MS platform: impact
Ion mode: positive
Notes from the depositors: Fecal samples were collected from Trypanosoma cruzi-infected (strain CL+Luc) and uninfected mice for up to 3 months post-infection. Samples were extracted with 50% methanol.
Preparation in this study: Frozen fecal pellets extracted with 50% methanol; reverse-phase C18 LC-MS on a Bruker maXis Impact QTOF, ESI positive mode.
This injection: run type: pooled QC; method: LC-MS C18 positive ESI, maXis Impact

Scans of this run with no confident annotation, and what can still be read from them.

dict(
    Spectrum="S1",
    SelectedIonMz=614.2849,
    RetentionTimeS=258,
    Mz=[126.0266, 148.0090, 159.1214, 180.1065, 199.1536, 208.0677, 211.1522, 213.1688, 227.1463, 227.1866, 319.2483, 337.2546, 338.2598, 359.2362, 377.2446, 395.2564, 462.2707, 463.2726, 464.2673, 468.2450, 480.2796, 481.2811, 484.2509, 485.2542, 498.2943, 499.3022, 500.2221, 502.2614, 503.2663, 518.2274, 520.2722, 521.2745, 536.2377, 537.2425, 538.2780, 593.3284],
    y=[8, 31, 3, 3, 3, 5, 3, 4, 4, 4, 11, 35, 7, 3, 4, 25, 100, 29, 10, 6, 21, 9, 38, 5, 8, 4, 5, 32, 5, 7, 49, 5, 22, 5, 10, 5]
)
Best ion formula, uncertain: C33H41N3NaO7+. This ion alone may not settle the call. (p = 0.80).
Fragment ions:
- m/z 227.1463 C16H19O+
- m/z 480.2796 C29H38NO5+
- m/z 499.3022 C32H39N2O3+
- m/z 536.2377 C27H35N3NaO7+ (C6H6 lost)

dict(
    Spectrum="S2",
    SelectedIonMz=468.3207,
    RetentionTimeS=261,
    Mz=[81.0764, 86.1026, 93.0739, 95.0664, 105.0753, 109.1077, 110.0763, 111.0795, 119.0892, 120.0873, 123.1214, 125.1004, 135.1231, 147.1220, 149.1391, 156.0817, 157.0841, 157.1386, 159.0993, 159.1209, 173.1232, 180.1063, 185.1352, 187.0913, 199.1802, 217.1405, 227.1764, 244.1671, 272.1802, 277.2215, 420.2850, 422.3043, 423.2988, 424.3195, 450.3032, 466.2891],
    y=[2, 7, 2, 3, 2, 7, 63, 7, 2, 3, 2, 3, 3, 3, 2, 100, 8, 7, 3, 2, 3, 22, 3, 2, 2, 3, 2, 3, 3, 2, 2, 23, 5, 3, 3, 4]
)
Best ion formula, uncertain: C28H42N3O3+. A better scan would help confirm this.

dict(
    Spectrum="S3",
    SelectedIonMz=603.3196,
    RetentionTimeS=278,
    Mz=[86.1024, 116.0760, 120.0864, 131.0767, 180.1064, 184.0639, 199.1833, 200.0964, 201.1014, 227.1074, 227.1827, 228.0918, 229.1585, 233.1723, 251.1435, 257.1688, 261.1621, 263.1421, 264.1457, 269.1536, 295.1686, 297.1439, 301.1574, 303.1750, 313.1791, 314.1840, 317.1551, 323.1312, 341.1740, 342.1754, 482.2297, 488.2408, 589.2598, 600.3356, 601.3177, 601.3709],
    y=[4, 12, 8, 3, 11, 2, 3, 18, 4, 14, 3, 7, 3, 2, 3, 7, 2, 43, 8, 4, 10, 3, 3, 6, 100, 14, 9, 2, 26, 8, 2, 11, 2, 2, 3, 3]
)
Likely formula C34H42N4O6 ([M+H]+, ion C34H43N4O6+). A better scan would help confirm this. (p = 0.75).
Fragment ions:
- m/z 227.1074 C15H15O2+
- m/z 257.1688 C16H21N2O+
- m/z 263.1421 C14H19N2O3+
- m/z 317.1551 C22H21O2+
- m/z 488.2408 C32H30N3O2+

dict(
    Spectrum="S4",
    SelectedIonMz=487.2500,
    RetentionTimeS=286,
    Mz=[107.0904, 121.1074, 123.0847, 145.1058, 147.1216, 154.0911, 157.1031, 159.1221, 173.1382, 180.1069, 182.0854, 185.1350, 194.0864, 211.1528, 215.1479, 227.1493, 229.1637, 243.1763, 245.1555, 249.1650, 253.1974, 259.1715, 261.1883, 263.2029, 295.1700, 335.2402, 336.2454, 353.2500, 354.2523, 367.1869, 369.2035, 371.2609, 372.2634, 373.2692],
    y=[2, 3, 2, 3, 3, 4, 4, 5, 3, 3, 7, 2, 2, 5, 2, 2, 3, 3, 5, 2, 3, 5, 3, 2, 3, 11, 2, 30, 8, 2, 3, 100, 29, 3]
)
Tentative formulas, best first: C23H39N2O7S+, score 0.10.

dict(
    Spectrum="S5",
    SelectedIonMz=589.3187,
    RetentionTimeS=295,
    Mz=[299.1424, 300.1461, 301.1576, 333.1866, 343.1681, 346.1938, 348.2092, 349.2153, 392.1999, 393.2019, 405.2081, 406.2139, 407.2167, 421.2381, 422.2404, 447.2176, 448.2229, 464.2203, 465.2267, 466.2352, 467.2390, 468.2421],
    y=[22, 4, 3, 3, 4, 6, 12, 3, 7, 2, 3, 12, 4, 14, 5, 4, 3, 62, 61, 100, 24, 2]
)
Tentative formulas, best first: C37H41N4O3+, score 0.09.

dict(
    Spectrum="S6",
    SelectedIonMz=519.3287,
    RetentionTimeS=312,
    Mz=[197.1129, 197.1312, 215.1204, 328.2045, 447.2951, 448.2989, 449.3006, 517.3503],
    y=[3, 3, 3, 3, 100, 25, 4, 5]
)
Tentative formulas, best first: C25H47N2O9+, score 0.13.

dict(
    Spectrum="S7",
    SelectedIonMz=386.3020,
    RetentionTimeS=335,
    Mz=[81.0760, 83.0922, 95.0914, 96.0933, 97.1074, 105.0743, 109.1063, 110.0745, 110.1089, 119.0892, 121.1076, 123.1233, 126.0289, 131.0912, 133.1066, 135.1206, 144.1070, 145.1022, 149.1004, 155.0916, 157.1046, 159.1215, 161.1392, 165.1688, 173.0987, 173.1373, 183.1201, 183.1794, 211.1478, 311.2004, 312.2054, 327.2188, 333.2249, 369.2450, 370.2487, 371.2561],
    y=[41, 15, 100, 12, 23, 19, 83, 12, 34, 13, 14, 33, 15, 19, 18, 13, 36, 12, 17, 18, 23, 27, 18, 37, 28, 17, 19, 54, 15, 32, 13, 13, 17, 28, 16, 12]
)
Low-mass fragments fit 161.1392 C6H17N4O+, 145.1022 C11H13+.

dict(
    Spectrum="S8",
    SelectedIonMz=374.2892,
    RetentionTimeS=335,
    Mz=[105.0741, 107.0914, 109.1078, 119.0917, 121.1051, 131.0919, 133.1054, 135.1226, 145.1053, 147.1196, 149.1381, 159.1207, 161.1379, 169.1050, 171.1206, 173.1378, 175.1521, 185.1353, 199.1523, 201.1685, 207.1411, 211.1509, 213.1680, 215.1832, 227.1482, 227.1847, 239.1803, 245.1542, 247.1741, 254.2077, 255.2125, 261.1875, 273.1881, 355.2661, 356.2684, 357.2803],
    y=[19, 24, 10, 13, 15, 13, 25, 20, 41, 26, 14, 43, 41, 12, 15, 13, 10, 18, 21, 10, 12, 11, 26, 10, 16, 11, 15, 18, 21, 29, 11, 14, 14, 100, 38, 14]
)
Best ion formula, uncertain: C20H40NO5+. This ion alone may not settle the call. Much of the strong signal is not assigned to this ion.

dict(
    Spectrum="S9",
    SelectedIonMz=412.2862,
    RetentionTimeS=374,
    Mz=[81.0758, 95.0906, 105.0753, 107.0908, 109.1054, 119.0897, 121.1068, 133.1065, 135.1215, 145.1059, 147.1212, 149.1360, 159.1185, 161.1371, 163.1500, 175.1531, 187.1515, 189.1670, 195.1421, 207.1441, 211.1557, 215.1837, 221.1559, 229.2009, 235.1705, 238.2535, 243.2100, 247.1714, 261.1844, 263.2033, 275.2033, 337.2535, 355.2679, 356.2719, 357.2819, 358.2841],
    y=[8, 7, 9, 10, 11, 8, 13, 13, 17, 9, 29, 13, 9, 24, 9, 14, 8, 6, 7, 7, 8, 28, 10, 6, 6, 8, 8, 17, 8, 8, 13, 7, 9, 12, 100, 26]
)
Best ion formula, uncertain: C26H38NO3+. This spectrum alone may not be enough to confirm it.

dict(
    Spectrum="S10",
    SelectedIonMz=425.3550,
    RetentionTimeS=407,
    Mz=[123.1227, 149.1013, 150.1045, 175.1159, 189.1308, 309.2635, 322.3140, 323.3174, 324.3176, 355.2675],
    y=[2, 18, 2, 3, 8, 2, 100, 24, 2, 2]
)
Tentative formulas, best first: C28H45N2O+, score 0.18.

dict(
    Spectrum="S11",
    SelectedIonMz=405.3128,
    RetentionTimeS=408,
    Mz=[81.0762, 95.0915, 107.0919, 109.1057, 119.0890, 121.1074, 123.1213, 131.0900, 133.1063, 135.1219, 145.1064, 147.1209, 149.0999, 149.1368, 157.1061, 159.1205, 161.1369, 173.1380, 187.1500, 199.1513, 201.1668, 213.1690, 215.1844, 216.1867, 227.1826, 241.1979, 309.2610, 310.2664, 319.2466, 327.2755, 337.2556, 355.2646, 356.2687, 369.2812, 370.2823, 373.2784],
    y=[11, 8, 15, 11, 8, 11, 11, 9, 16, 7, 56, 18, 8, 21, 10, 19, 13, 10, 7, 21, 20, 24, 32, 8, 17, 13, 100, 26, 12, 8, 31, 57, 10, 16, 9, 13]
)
Best ion formula, uncertain: C27H42NaO+. This ion alone may not settle the call. Much of the strong signal is not assigned to this ion.

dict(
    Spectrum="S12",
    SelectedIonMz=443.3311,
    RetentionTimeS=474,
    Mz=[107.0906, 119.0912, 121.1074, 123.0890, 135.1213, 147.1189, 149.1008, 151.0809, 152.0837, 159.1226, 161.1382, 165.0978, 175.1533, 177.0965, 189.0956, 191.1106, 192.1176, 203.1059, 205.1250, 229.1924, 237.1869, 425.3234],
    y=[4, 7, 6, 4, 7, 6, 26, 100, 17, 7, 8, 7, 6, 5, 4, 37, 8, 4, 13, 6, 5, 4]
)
Tentative formulas, best first: C24H47N2O3S+, score 0.23.

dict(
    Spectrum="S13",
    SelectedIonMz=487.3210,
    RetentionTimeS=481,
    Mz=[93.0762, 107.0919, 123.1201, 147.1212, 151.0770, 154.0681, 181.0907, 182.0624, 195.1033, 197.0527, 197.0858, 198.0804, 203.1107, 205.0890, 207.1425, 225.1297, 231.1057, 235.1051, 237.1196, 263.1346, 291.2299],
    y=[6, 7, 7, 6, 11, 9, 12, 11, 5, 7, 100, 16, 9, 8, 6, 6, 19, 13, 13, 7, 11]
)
Tentative formulas, best first: C25H47N2O5S+, score 0.11.

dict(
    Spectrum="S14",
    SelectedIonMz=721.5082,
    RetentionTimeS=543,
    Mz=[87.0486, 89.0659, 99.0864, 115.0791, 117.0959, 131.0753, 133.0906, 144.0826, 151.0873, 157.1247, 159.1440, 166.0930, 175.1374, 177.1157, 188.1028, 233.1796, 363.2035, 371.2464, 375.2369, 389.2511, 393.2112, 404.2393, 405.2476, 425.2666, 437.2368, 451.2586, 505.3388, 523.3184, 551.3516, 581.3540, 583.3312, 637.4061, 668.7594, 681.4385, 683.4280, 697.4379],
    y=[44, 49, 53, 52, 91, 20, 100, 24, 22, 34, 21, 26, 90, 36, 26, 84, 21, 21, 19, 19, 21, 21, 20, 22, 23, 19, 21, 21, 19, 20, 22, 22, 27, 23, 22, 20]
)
Low-mass fragments fit 157.1247 C9H17O2+, 144.0826 C10H10N+.

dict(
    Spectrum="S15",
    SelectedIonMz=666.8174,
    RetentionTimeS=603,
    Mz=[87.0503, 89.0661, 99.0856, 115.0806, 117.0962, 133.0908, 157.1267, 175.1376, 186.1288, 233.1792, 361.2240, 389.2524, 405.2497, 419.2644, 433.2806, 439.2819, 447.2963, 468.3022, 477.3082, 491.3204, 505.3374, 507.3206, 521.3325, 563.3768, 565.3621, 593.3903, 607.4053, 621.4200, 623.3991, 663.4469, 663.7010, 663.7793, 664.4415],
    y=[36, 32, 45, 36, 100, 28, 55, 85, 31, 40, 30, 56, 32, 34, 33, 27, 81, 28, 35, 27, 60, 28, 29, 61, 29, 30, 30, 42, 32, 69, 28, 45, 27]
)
Likely inorganic or metal-containing ion. A better scan would help confirm this. (p = 0.74)

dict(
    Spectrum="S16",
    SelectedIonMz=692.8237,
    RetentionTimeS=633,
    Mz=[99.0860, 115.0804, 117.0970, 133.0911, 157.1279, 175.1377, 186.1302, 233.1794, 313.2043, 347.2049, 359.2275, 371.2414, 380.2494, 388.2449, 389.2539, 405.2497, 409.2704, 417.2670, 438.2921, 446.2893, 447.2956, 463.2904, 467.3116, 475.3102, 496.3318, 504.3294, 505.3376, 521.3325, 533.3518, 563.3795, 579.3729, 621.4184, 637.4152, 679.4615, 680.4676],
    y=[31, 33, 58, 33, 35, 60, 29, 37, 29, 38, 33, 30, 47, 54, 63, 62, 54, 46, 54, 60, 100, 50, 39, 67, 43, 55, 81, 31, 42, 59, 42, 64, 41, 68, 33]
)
Likely inorganic or metal-containing ion. A better scan would help confirm this. (p = 0.69)
